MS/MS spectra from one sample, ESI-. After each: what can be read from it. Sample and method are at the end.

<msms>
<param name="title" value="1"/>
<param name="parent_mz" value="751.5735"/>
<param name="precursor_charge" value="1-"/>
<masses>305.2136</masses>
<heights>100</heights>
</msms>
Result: Formula candidates: C44H79O9- 0.32. It comes off at 2.0 min. Energy setting: 35.

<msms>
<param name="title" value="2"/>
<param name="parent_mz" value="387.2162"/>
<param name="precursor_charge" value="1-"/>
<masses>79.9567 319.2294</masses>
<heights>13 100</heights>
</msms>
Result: Ion formula probably C23H31O5-. (p = 0.77). It comes off at 2.0 min. Energy setting: 35.

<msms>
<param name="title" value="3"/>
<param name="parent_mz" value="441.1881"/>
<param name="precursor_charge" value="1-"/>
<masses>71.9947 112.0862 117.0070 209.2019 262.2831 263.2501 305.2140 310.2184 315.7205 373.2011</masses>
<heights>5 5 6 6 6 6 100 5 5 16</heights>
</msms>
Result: Formula candidates: C21H33N2O4S2- 0.11. It comes off at 2.1 min. Energy setting: 35.

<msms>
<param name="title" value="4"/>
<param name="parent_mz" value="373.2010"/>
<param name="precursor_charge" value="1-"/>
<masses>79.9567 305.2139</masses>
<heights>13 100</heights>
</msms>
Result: Ion formula probably C22H29O5-. (p = 0.59). It comes off at 2.1 min. Energy setting: 35.

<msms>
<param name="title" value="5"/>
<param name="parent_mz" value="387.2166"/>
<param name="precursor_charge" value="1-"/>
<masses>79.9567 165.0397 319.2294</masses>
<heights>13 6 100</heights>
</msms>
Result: Ion formula probably C23H31O5-. (p = 0.59). It comes off at 2.1 min. Energy setting: 35.

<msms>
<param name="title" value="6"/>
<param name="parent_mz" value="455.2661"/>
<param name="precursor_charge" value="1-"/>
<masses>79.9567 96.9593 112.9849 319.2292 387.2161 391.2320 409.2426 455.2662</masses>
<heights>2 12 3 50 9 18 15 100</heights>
<assignment>"" "HO4S-" "" "" "C20H35O5S- (loss of CH8O3)" "C19H35O8- (loss of C2H8S)" "" "C21H43O8S- (precursor)"</assignment>
</msms>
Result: Ion formula probably C21H43O8S-. (p = 0.62). It comes off at 2.0 min. Energy setting: 35.
Structure candidates for C21H44O8S [M-H]-, most likely first: CCCCCCCCCCCCCOCCOCCOCCOCCOS(=O)(=O)O (0.17) | something else (0.83)

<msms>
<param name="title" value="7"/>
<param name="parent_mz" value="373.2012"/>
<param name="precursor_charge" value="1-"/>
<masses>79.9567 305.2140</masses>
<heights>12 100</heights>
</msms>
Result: Ion formula probably C22H29O5-. (p = 0.59). It comes off at 2.0 min. Energy setting: 35.

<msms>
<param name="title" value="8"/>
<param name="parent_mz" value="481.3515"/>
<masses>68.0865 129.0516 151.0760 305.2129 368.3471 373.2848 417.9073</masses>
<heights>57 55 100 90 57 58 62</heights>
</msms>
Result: Ion formula C28H49O6-; adduct and structure open. This scan alone may not settle the call. The spectrum may be mixed. It comes off at 2.1 min. Energy setting: 35.

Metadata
Organism: Homo sapiens
Acquired on: Obitrap ID-X Tribrid
Run details: clinical group: deceased body donor; time: 2-10 days (fresh, pre-placement); method: HILIC, negative ESI, metabolomics; decomposition stage: Fresh; material: tibial bone
Study: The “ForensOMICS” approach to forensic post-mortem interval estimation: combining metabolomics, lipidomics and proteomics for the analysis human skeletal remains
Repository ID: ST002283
